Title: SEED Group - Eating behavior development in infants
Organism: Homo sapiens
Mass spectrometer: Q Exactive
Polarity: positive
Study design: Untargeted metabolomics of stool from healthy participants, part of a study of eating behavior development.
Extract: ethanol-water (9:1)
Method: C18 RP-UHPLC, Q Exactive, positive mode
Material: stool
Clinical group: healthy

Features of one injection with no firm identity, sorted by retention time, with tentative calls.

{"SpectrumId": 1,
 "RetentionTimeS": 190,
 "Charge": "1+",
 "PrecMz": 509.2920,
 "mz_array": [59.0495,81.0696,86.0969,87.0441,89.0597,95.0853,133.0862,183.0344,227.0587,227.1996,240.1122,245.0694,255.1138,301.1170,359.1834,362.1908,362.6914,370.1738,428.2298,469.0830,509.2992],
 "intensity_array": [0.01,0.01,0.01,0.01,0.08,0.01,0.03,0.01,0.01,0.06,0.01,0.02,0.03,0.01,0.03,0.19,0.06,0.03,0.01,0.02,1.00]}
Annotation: Small ions: 89.0597 C4H9O2+, 87.0441 C4H7O2+. Often a marker: 89.0597 (polyethylene glycol unit); isomers are possible.

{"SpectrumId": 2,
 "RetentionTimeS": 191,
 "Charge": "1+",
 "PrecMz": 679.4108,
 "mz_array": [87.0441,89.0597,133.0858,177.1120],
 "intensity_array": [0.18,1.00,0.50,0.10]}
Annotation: [M+H]+ of C30H62O16, probably HO-PEG15-OH, OCCOCCOCCOCCOCCOCCOCCOCCOCCOCCOCCOCCOCCOCCOCCO. Class: Organooxygen compounds. (p = 0.86).
Assigned peaks: 87.0441 = C4H7O2+ | 89.0597 = C4H9O2+ (piece *CCOCCO) | 177.1120 = C8H17O4+ (piece *CCOCCOCCOCCO)
Chance of each structure for C30H62O16 [M+H]+: HO-PEG15-OH, OCCOCCOCCOCCOCCOCCOCCOCCOCCOCCOCCOCCOCCOCCOCCO (0.86) | other (0.14)

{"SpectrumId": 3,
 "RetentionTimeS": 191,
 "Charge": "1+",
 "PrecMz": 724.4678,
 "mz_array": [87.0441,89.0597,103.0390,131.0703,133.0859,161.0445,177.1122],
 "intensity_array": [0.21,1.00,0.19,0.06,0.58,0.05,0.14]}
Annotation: Tentative composition C32H70NO16+. (p = 0.59).
Assigned peaks: 87.0441 = C4H7O2+ | 89.0597 = C4H9O2+ | 103.0390 = C4H7O3+ | 131.0703 = C6H11O3+ | 161.0445 = C6H9O5+ | 177.1122 = C8H17O4+
Chance of each structure for C32H66O16 [M+NH4]+: OCCOCCOCCOCCOCCOCCOCCOCCCCOCCOCCOCCOCCOCCOCCOCCO (in silico) (0.11) | CCOCCOCCOCCOCCOCCOCCOCCOCCOCCOCCOCCOCCOCCOCCOCCO (0.04) | other (0.85)

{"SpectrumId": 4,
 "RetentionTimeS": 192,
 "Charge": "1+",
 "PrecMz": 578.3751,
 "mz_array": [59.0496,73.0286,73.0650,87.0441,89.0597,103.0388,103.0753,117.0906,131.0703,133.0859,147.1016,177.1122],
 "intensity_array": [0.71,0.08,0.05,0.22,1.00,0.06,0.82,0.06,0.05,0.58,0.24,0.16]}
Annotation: [M+NH4]+ of C25H52O13, probably COCCOCCOCCOCCOCCOCCOCCOCCOCCOCCOCCOCCO. Class: Organooxygen compounds. (p = 0.73).
Assigned peaks: 59.0496 = C3H7O+ | 73.0286 = C3H5O2+ | 73.0650 = C4H9O+ | 87.0441 = C4H7O2+ | 89.0597 = C4H9O2+ | 103.0388 = C4H7O3+ | 103.0753 = C5H11O2+ (piece *CCOCCOC) | 117.0906 = C6H13O2+ | 131.0703 = C6H11O3+ | 147.1016 = C7H15O3+ (piece *CCOCCOCCOC) | 177.1122 = C8H17O4+
Chance of each structure for C25H52O13 [M+NH4]+: COCCOCCOCCOCCOCCOCCOCCOCCOCCOCCOCCOCCO (0.73) | other (0.27)

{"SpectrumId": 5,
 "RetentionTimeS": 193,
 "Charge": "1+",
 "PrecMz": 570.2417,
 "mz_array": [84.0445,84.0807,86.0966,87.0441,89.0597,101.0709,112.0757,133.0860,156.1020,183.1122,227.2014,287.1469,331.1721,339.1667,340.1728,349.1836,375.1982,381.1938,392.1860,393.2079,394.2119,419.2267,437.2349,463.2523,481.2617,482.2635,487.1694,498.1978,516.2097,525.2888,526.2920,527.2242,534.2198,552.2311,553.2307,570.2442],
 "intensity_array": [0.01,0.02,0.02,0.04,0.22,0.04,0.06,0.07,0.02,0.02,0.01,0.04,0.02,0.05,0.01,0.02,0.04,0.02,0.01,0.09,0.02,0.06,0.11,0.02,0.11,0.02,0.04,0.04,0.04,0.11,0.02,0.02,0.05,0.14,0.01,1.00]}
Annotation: Mass differences fit H2O to 552.2311, 2 H2O to 534.2198, 3 H2O to 516.2097. Small ions: 156.1020 C8H14NO2+, 112.0757 C6H10NO+, 101.0709 C4H9N2O+, 89.0597 C4H9O2+, 87.0441 C4H7O2+, 86.0966 C5H12N+, 84.0807 C5H10N+, 84.0445 C4H6NO+. Often a marker: 89.0597 (polyethylene glycol unit); isomers are possible.

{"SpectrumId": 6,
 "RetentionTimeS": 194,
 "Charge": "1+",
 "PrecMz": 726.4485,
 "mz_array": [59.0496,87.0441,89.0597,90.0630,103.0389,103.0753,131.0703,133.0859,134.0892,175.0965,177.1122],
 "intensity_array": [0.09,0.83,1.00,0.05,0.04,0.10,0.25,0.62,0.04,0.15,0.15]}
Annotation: Likely formula C31H64O17 ([M+NH4]+, ion C31H68NO17+). (p = 0.71).
Assigned peaks: 59.0496 = C3H7O+ | 87.0441 = C4H7O2+ | 89.0597 = C4H9O2+ | 103.0389 = C4H7O3+ | 103.0753 = C5H11O2+ | 131.0703 = C6H11O3+ | 175.0965 = C8H15O4+ | 177.1122 = C8H17O4+

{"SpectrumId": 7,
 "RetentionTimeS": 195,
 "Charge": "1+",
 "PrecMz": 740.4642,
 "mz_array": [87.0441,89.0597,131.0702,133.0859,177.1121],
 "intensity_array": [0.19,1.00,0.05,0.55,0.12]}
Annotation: [M+NH4]+ of C32H66O17, probably HO-PEG16-OH, OCCOCCOCCOCCOCCOCCOCCOCCOCCOCCOCCOCCOCCOCCOCCOCCO. Class: Organooxygen compounds. (p = 0.84).
Assigned peaks: 87.0441 = C4H7O2+ | 89.0597 = C4H9O2+ (piece *CCOCCO) | 131.0702 = C6H11O3+ | 177.1121 = C8H17O4+ (piece *CCOCCOCCOCCO)
Chance of each structure for C32H66O17 [M+NH4]+: HO-PEG16-OH, OCCOCCOCCOCCOCCOCCOCCOCCOCCOCCOCCOCCOCCOCCOCCOCCO (0.84) | other (0.16)

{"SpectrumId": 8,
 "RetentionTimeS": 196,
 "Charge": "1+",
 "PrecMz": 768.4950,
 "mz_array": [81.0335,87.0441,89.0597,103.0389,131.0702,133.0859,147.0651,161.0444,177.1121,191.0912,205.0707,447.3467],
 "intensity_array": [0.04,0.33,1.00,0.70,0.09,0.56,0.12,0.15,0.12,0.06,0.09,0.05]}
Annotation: Likely formula C34H70O17 ([M+NH4]+, ion C34H74NO17+). Class: Organooxygen compounds. A better scan would help confirm this. (p = 0.85).
Assigned peaks: 81.0335 = C5H5O+ | 87.0441 = C4H7O2+ | 89.0597 = C4H9O2+ | 103.0389 = C4H7O3+ | 131.0702 = C6H11O3+ | 147.0651 = C6H11O4+ | 161.0444 = C6H9O5+ | 177.1121 = C8H17O4+ | 191.0912 = C8H15O5+ | 205.0707 = C8H13O6+

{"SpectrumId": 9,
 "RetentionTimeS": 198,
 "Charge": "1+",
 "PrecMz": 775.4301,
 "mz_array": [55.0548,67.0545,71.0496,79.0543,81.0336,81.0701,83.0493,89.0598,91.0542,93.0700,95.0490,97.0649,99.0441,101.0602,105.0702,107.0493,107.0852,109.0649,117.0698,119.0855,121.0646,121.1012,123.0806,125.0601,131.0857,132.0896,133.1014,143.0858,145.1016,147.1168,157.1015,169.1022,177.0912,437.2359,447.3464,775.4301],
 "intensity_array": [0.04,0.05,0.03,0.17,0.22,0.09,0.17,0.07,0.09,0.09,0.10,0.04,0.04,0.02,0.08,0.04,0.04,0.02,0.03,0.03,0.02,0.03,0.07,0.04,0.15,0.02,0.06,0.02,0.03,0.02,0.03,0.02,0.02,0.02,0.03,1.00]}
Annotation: Small ions: 157.1015 C12H13+, 147.1168 C11H15+, 145.1016 C11H13+, 143.0858 C11H11+, 131.0857 C10H11+, 125.0601 C7H9O2+, 123.0806 C8H11O+, 121.1012 C9H13+, 119.0855 C9H11+, 117.0698 C9H9+, 109.0649 C7H9O+, 107.0852 C8H11+, 107.0493 C7H7O+, 105.0702 C8H9+, 101.0602 C5H9O2+, 99.0441 C5H7O2+, 97.0649 C6H9O+, 95.0490 C6H7O+, 93.0700 C7H9+, 91.0542 C7H7+, 89.0598 C4H9O2+, 83.0493 C5H7O+, 81.0701 C6H9+, 81.0336 C5H5O+, 79.0543 C6H7+, 71.0496 C4H7O+, 67.0545 C5H7+, 55.0548 C4H7+. Often a marker: 91.0542 (benzyl or tropylium), 89.0598 (polyethylene glycol unit); isomers are possible.

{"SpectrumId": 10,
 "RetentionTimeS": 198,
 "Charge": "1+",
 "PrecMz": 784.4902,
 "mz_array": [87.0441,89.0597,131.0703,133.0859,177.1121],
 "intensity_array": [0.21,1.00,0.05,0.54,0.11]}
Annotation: [M+NH4]+ of C34H70O18, probably HO-PEG17-OH, OCCOCCOCCOCCOCCOCCOCCOCCOCCOCCOCCOCCOCCOCCOCCOCCOCCO. Class: Organooxygen compounds. (p = 0.87).
Assigned peaks: 87.0441 = C4H7O2+ | 89.0597 = C4H9O2+ (piece *CCOCCO) | 131.0703 = C6H11O3+ | 177.1121 = C8H17O4+ (piece *CCOCCOCCOCCO)
Chance of each structure for C34H70O18 [M+NH4]+: HO-PEG17-OH, OCCOCCOCCOCCOCCOCCOCCOCCOCCOCCOCCOCCOCCOCCOCCOCCOCCO (0.87) | other (0.13)

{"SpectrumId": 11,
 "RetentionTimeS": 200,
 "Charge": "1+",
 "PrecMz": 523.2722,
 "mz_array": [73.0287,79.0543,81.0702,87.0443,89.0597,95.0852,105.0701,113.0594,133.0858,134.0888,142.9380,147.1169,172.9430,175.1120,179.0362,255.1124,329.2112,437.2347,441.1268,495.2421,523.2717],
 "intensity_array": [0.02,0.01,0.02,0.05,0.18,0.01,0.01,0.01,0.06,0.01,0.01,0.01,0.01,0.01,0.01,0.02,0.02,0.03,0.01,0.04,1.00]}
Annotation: Tentative composition C22H44NaO12+. Another ion of the same compound would help confirm this. (p = 0.76).
Assigned peaks: 73.0287 = C3H5O2+ | 79.0543 = C6H7+ | 81.0702 = C6H9+ | 87.0443 = C4H7O2+ | 89.0597 = C4H9O2+ | 95.0852 = C7H11+ | 105.0701 = C8H9+ | 113.0594 = C6H9O2+ | 147.1169 = C11H15+ | 175.1120 = C12H15O+ | 437.2347 = C18H38NaO10+ | 495.2421 = C20H40NaO12+ | 523.2717 = C22H44NaO12+ precursor

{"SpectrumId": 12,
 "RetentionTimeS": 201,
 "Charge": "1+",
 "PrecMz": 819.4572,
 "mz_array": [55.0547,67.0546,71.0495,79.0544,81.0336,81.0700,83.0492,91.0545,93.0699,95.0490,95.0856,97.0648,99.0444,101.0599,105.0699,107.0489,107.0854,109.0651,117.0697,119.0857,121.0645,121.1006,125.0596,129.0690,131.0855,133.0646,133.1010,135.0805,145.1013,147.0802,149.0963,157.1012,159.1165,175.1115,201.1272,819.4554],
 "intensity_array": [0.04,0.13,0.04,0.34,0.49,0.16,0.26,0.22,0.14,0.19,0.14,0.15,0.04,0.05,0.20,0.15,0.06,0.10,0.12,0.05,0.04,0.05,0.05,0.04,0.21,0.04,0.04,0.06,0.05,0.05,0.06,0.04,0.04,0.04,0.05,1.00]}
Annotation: Tentative composition C35H72NaO19+. Another ion of the same compound would help confirm this. (p = 0.69).
Assigned peaks: 55.0547 = C4H7+ | 67.0546 = C5H7+ | 71.0495 = C4H7O+ | 79.0544 = C6H7+ | 81.0336 = C5H5O+ | 81.0700 = C6H9+ | 83.0492 = C5H7O+ | 91.0545 = C7H7+ | 93.0699 = C7H9+ | 95.0490 = C6H7O+ | 95.0856 = C7H11+ | 97.0648 = C6H9O+ | 99.0444 = C5H7O2+ | 101.0599 = C5H9O2+ | 105.0699 = C8H9+ | 107.0489 = C7H7O+ | 107.0854 = C8H11+ | 109.0651 = C7H9O+ | 117.0697 = C9H9+ | 119.0857 = C9H11+ | 121.0645 = C8H9O+ | 121.1006 = C9H13+ | 125.0596 = C7H9O2+ | 129.0690 = C10H9+ | 131.0855 = C10H11+ | 133.0646 = C9H9O+ | 135.0805 = C9H11O+ | 145.1013 = C11H13+ | 147.0802 = C10H11O+ | 149.0963 = C10H13O+ | 157.1012 = C12H13+ | 159.1165 = C12H15+ | 175.1115 = C12H15O+ | 201.1272 = C14H17O+ | 819.4554 = C35H72NaO19+ precursor

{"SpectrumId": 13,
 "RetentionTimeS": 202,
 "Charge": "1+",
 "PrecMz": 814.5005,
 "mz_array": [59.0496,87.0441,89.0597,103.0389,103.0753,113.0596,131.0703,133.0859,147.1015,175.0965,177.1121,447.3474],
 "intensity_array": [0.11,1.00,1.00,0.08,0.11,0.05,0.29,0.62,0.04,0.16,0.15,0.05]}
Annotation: Likely formula C35H72O19 ([M+NH4]+, ion C35H76NO19+). A better scan would help confirm this. (p = 0.83).
Assigned peaks: 59.0496 = C3H7O+ | 87.0441 = C4H7O2+ | 89.0597 = C4H9O2+ | 103.0389 = C4H7O3+ | 103.0753 = C5H11O2+ | 113.0596 = C6H9O2+ | 131.0703 = C6H11O3+ | 147.1015 = C7H15O3+ | 175.0965 = C8H15O4+ | 177.1121 = C8H17O4+ | 447.3474 = C28H47O4+
Chance of each structure for C35H72O19 [M+NH4]+: OCCOCCOCCOCCOCCOCCOCCOCCOCCOCCOCCOCCOCCOCCOCCOCCOCC(O)CO (in silico) (0.06) | OCCOCCOCCOCCOCC(COCCOCCOCCO)(COCCOCCOCCOCCO)COCCOCCOCCOCCO (0.04) | other (0.90)

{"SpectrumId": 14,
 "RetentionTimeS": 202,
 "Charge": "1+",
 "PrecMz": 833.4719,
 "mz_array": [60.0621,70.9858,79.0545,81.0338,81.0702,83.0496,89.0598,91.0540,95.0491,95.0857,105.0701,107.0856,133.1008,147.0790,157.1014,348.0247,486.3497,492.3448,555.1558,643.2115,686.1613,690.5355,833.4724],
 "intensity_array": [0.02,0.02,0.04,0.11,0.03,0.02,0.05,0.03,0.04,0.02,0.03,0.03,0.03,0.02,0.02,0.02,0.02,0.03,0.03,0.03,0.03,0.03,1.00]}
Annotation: Tentatively OCCOCCOCCOCCOCCOCCOCCOCCOCCOCCOCCOCCOCCOCCOCCOCCOCCOCCO (C36H74O19, [M+Na]+). Another ion of the same compound would help confirm this. (p = 0.64).
Assigned peaks: 79.0545 = C6H7+ | 81.0338 = C5H5O+ | 81.0702 = C6H9+ | 83.0496 = C5H7O+ | 89.0598 = C4H9O2+ | 91.0540 = C7H7+ | 95.0491 = C6H7O+ | 95.0857 = C7H11+ | 105.0701 = C8H9+ | 107.0856 = C8H11+ | 157.1014 = C12H13+ | 833.4724 = C36H74NaO19+ precursor

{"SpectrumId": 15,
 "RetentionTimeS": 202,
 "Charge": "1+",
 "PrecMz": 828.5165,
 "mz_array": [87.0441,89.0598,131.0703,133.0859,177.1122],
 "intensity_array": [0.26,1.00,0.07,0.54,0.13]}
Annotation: [M+NH4]+ of C36H74O19, probably OCCOCCOCCOCCOCCOCCOCCOCCOCCOCCOCCOCCOCCOCCOCCOCCOCCOCCO. Class: Organooxygen compounds. (p = 0.70).
Assigned peaks: 87.0441 = C4H7O2+ | 89.0598 = C4H9O2+ (piece *CCOCCO) | 131.0703 = C6H11O3+ | 177.1122 = C8H17O4+ (piece *CCOCCOCCOCCO)
Chance of each structure for C36H74O19 [M+NH4]+: OCCOCCOCCOCCOCCOCCOCCOCCOCCOCCOCCOCCOCCOCCOCCOCCOCCOCCO (0.70) | other (0.30)
